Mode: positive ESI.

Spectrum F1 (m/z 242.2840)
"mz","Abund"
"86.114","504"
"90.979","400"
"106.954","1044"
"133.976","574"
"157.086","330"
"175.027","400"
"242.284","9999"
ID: Tentative composition C16H36N+. Retention 9.9 min.

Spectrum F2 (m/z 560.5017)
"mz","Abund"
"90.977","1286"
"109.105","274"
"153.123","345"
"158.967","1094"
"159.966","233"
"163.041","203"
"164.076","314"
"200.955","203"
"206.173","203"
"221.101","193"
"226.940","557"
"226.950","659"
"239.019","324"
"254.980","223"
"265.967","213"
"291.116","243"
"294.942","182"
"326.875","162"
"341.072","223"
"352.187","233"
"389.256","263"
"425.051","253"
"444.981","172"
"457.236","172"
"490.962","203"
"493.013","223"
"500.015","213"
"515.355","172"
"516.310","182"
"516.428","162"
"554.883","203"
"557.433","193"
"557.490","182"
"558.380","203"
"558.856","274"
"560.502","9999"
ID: Tentative composition C36H66NO3+. This scan alone may not settle the call. Retention 9.7 min.

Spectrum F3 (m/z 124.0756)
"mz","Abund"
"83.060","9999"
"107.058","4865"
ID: Tentative composition C7H10NO+. This scan alone may not settle the call. Retention 9.6 min.

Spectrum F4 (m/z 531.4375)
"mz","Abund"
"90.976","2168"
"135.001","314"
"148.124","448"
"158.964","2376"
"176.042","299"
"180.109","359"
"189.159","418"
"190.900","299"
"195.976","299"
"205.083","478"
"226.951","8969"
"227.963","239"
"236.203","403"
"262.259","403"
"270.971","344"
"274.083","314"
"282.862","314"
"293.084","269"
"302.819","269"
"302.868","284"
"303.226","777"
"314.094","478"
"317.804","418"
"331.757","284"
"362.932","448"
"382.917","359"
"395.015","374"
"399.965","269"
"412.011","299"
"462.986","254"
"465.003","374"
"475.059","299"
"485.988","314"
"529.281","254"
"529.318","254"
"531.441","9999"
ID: Tentative composition C32H60NaO4+. Another ion of the same compound would help confirm this. Retention 9.6 min.

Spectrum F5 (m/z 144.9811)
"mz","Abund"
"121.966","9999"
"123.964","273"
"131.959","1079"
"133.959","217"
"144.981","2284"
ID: Reads as inorganic or metal-containing ion. Retention 9.6 min.

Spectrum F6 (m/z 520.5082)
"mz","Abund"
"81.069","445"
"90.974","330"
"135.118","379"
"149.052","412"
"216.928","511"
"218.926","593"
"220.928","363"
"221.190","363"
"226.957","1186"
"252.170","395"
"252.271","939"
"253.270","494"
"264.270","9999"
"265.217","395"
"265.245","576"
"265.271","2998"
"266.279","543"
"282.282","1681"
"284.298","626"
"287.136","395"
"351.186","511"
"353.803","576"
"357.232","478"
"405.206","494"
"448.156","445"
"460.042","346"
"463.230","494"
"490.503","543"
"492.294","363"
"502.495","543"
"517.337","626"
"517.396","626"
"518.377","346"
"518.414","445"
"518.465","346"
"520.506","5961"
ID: Tentative composition C34H66NO2+. Retention 9.7 min.

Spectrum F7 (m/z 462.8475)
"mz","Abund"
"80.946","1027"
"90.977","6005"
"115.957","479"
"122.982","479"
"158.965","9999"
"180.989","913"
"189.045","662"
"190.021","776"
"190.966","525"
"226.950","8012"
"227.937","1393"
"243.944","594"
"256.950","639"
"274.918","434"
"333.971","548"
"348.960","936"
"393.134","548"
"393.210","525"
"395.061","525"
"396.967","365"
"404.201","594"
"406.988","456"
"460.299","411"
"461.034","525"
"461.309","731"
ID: Reads as inorganic or metal-containing ion. This scan alone may not settle the call. Retention 9.9 min.

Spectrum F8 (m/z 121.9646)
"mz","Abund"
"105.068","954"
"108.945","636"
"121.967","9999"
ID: Reads as inorganic or metal-containing ion. This scan alone may not settle the call. Retention 9.8 min.

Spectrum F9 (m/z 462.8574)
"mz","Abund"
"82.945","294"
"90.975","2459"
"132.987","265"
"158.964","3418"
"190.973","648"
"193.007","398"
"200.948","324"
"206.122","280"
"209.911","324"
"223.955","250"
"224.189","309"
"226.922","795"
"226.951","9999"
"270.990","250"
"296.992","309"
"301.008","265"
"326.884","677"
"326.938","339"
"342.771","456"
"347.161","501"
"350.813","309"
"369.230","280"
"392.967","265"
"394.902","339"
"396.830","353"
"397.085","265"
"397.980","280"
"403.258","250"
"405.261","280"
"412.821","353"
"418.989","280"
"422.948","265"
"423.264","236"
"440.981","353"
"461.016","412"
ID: Reads as inorganic or metal-containing ion. Retention 9.8 min.

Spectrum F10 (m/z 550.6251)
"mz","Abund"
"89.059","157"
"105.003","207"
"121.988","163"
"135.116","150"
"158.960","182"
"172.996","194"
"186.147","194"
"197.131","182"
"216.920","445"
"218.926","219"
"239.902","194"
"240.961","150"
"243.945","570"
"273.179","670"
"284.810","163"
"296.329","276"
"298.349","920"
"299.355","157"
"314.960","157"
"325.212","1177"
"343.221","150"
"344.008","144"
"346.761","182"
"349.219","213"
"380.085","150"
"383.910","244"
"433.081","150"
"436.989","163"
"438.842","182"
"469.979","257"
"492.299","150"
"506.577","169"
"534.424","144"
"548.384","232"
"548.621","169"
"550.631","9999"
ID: Low-mass fragments fit 135.116 C10H15+, 89.059 C4H9O2+. Retention 9.6 min.

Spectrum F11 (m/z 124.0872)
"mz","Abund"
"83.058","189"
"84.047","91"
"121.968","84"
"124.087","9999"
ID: Tentative composition C6H10N3+. Retention 9.6 min.

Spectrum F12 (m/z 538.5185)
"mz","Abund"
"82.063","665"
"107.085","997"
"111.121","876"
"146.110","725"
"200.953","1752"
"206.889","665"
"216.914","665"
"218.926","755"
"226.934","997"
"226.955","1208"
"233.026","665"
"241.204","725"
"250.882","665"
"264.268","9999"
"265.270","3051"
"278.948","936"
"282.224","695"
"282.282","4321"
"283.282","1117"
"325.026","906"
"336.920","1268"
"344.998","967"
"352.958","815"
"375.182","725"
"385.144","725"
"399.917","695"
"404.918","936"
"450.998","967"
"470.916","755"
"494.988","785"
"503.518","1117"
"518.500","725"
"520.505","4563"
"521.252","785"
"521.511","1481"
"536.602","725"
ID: Ion C34H68NO3+, likely [M+H]+ of C34H67NO3; structure open. Retention 9.7 min.

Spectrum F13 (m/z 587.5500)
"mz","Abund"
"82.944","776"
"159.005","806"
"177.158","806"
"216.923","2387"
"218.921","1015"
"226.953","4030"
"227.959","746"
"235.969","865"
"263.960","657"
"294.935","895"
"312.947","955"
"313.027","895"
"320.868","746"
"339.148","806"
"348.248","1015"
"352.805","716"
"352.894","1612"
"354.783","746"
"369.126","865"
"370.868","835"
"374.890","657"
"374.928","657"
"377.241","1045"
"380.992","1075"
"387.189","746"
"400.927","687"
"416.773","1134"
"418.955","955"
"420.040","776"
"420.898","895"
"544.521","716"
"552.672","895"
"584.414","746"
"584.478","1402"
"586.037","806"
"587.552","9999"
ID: Reads as inorganic or metal-containing ion. Retention 9.7 min.

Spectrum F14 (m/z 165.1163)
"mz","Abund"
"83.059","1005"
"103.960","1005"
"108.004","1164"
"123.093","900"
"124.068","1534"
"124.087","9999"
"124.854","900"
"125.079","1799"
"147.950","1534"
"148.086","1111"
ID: No confident match or formula. Retention 9.8 min.

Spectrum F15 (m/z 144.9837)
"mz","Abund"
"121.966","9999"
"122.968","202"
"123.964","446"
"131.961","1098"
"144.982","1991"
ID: Reads as inorganic or metal-containing ion. Retention 9.6 min.

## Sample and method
Organism: Homo sapiens
MS platform: impact
Clinical group: healthy
Time: day 24
Method: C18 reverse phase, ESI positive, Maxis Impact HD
Extract: ethanol-water (9:1)
Material: feces
Title: Malawi Legume Study
